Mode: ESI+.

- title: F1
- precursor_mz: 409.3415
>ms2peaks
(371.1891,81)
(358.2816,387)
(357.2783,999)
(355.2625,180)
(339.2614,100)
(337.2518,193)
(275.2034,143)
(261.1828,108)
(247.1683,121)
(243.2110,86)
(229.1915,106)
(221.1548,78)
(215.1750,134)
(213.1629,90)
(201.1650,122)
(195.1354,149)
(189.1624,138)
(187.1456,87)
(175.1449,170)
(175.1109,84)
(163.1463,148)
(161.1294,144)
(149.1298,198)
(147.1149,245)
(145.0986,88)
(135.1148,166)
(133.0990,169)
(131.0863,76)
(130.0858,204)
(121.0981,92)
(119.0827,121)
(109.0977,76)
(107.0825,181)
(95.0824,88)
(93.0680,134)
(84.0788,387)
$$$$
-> Best ion formula, uncertain: C24H45N2O3+. Observed at 315 s.
Assigned peaks: 339.2614 = C19H35N2O3+ (C5H10 lost) | 215.1750 = C11H23N2O2+ (C13H22O lost) | 213.1629 = C16H21+ (C8H24N2O3 lost) | 195.1354 = C12H19O2+ | 189.1624 = C14H21+ | 187.1456 = C14H19+ | 175.1449 = C13H19+ | 175.1109 = C12H15O+ | 163.1463 = C12H19+ | 161.1294 = C12H17+ | 149.1298 = C11H17+ | 147.1149 = C11H15+ | 145.0986 = C11H13+ | 135.1148 = C10H15+ | 133.0990 = C10H13+ | 130.0858 = C6H12NO2+ | 93.0680 = C7H9+ | 84.0788 = C5H10N+

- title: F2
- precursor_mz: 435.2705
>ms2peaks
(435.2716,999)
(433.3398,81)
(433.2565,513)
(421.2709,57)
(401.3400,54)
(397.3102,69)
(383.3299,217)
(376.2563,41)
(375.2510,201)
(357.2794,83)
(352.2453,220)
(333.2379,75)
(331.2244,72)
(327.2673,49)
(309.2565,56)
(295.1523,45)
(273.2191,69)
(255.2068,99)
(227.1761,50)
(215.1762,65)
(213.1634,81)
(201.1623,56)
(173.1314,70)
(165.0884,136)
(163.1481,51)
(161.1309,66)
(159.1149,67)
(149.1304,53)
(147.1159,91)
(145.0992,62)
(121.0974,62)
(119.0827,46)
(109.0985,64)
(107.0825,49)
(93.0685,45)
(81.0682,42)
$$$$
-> Best ion formula, uncertain: C25H39O6+. A better scan would help confirm this. Observed at 319 s.

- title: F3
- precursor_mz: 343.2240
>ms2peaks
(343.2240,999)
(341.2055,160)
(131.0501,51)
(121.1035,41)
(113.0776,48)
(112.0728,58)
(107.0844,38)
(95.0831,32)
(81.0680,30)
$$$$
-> Best ion formula, uncertain: C22H31O3+. A better scan would help confirm this. Observed at 331 s.

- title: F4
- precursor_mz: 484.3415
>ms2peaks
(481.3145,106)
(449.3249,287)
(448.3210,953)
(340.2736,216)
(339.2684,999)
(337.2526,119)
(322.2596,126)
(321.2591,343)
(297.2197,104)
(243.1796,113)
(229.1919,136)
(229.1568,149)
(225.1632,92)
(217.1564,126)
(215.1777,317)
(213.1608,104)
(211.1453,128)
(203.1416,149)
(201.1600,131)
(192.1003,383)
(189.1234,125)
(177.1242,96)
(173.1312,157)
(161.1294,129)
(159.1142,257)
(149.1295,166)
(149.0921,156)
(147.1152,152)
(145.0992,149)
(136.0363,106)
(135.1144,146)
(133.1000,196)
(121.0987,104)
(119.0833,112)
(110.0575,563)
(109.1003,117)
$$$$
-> C30H46NO4+; most likely C30H45NO4 as [M+H]+. No structure assigned. Observed at 338 s.

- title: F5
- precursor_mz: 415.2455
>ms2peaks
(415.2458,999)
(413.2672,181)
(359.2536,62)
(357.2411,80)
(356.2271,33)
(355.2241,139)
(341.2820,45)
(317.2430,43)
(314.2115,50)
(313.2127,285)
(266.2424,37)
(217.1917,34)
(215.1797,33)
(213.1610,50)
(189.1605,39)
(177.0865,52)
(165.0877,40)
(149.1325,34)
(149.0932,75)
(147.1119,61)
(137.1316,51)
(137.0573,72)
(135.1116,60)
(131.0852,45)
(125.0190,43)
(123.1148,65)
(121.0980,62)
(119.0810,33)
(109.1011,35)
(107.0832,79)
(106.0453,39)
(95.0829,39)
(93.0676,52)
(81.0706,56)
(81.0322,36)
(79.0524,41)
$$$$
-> Best ion formula, uncertain: C25H35O5+. Observed at 340 s.
Assigned peaks: 415.2458 = precursor | 359.2536 = C23H35O3+ (C2O2 lost) | 357.2411 = C23H33O3+ (C2H2O2 lost) | 355.2241 = C23H31O3+ (C2H4O2 lost) | 317.2430 = C21H33O2+ (C4H2O3 lost) | 313.2127 = C21H29O2+ (C4H6O3 lost) | 217.1917 = C16H25+ (C9H10O5 lost) | 213.1610 = C16H21+ | 189.1605 = C14H21+ | 149.0932 = C10H13O+ | 137.1316 = C10H17+ | 137.0573 = C8H9O2+ | 131.0852 = C10H11+ | 123.1148 = C9H15+ | 109.1011 = C8H13+ | 107.0832 = C8H11+ | 93.0676 = C7H9+ | 81.0322 = C5H5O+ | 79.0524 = C6H7+

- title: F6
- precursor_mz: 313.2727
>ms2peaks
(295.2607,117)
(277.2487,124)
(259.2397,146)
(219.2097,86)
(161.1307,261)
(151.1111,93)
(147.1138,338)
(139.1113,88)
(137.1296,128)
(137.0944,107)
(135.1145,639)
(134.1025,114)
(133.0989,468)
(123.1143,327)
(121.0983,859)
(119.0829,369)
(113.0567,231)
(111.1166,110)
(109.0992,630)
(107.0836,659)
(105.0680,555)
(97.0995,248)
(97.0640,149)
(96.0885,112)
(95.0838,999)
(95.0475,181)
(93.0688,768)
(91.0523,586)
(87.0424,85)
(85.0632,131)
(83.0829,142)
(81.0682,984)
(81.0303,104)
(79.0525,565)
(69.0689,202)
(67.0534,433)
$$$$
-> C19H37O3+; most likely C19H36O3 as [M+H]+. No structure assigned. Observed at 344 s.
Assigned peaks: 295.2607 = C19H35O2+ (H2O lost) | 277.2487 = C19H33O+ (2 H2O lost) | 259.2397 = C19H31+ (3 H2O lost) | 219.2097 = C16H27+ (C3H10O3 lost) | 161.1307 = C12H17+ (C7H20O3 lost) | 151.1111 = C10H15O+ (C9H22O2 lost) | 139.1113 = C9H15O+ (C10H22O2 lost) | 137.0944 = C9H13O+ (C10H24O2 lost) | 135.1145 = C10H15+ (C9H22O3 lost) | 133.0989 = C10H13+ (C9H24O3 lost) | 123.1143 = C9H15+ (C10H22O3 lost) | 119.0829 = C9H11+ (C10H26O3 lost) | 111.1166 = C8H15+ | 109.0992 = C8H13+ | 107.0836 = C8H11+ | 105.0680 = C8H9+ | 97.0995 = C7H13+ | 97.0640 = C6H9O+ | 95.0838 = C7H11+ | 95.0475 = C6H7O+ | 93.0688 = C7H9+ | 91.0523 = C7H7+ | 87.0424 = C4H7O2+ | 85.0632 = C5H9O+ | 81.0682 = C6H9+ | 79.0525 = C6H7+ | 69.0689 = C5H9+ | 67.0534 = C5H7+

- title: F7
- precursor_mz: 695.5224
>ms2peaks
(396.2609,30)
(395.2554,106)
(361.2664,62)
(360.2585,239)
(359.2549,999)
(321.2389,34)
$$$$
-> Best ion formula, uncertain: C42H72NaO6+. Observed at 367 s.
Assigned peaks: 361.2664 = C21H38NaO3+

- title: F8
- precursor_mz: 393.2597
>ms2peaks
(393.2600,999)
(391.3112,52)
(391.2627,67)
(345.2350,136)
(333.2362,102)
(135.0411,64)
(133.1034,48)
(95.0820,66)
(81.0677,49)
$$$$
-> Best ion formula, uncertain: C21H38NaO5+. Observed at 387 s.
Structure candidates for C21H38O5 [M+Na]+, most likely first: 18S-hydroxyneodihydroprotolichesterinic acid, CC(O)CCCCCCCCCCCCCC1OC(=O)C(C)C1C(=O)O, p=9% | [(2R,4R)-2-acetyloxy-1-hydroxyheptadec-16-en-4-yl] acetate, C=CCCCCCCCCCCCC(CC(CO)OC(C)=O)OC(C)=O, p=4% | none of these, p=87%
Assigned peaks: 393.2600 = precursor | 345.2350 = C20H34NaO3+ (CH4O2 lost) | 333.2362 = C19H34NaO3+ (C2H4O2 lost) | 135.0411 = C6H8NaO2+

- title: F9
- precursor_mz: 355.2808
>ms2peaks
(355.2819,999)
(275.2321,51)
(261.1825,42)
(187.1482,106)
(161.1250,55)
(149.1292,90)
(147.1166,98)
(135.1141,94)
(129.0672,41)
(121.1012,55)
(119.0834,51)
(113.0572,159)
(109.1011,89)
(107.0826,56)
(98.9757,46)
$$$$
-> Best ion formula, uncertain: C21H39O4+. A better scan would help confirm this. Observed at 388 s.
Assigned peaks: 355.2819 = precursor | 275.2321 = C19H31O+ (C2H8O3 lost) | 147.1166 = C11H15+ | 135.1141 = C10H15+ | 129.0672 = C10H9+ | 121.1012 = C9H13+ | 119.0834 = C9H11+ | 113.0572 = C6H9O2+ | 109.1011 = C8H13+

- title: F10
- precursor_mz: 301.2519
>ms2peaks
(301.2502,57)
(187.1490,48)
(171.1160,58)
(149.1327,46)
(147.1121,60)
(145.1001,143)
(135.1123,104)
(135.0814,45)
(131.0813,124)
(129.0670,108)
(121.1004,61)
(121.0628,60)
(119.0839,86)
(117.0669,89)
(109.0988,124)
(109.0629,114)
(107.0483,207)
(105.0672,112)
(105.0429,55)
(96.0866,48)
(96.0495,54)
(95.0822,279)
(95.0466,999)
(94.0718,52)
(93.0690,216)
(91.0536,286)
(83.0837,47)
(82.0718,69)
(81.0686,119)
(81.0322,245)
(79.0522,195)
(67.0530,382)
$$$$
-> Composition C21H33O+; not identified further. Observed at 391 s.
Structure candidates, most likely first: 2-[(1E,8Z,11Z)-heptadeca-1,8,11-trienyl]furan, CCCCCC=CCC=CCCCCCC=Cc1ccco1 as [M+H]+, p=44% | 1,4-Epoxy-16-hydroxyheneicos-1,3,12,14-tetraene, CCCCCC(O)C=CC=CCCCCCCCc1ccco1 as [M+H-H2O]+, p=9% | none of these, p=47%
Assigned peaks: 301.2502 = precursor | 171.1160 = C13H15+ (C8H18O lost) | 145.1001 = C11H13+ (C10H20O lost) | 121.1004 = C9H13+ (C12H20O lost) | 121.0628 = C8H9O+ (C13H24 lost) | 119.0839 = C9H11+ (C12H22O lost) | 109.0988 = C8H13+ (C13H20O lost) | 109.0629 = C7H9O+ (C14H24 lost) | 107.0483 = C7H7O+ (C14H26 lost) | 93.0690 = C7H9+ | 91.0536 = C7H7+ | 83.0837 = C6H11+ | 81.0686 = C6H9+ | 81.0322 = C5H5O+ | 79.0522 = C6H7+ | 67.0530 = C5H7+

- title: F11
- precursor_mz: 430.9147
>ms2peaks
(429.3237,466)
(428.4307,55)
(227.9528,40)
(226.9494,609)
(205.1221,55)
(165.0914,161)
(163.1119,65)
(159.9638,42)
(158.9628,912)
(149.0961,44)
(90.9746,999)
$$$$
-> Reads as salt cluster ion (C6H6O12Na7+). Observed at 503 s.

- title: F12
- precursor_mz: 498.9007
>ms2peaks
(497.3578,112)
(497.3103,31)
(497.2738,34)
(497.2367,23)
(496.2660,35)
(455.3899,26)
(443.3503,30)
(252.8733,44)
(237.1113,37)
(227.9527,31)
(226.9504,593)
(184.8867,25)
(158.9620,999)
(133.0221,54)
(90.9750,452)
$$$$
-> Reads as salt cluster ion (C7H3O10F6Na6+). Observed at 508 s.

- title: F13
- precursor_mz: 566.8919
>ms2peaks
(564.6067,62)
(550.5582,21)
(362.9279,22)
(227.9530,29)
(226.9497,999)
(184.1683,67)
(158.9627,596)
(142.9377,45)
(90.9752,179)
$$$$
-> Likely inorganic or metal-containing ion. Observed at 514 s.

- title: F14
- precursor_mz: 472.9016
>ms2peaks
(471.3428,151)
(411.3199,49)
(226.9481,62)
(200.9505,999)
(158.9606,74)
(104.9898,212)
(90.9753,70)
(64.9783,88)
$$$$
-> Likely inorganic or metal-containing ion. A better scan would help confirm this. Observed at 517 s.

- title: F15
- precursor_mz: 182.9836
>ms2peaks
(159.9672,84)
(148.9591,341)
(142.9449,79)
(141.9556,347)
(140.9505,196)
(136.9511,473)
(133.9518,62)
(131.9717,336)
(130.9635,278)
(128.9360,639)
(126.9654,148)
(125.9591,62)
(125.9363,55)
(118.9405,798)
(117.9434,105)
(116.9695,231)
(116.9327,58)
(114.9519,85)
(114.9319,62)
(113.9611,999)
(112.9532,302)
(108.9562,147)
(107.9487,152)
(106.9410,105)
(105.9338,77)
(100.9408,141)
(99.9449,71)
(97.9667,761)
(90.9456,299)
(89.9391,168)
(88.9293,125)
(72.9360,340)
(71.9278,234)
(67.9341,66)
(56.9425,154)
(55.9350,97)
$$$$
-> Likely inorganic or metal-containing ion. Observed at 531 s.

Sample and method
Organism: Homo sapiens
Acquired on: maXis
Preparation in this study: Fecal reference materials analysed by LC-QTOF (maXis) in positive polarity; blanks and pooled QC mix injected between sample batches.
Method: positive polarity, maXis Q-TOF
Material: homogenized human fecal material
Data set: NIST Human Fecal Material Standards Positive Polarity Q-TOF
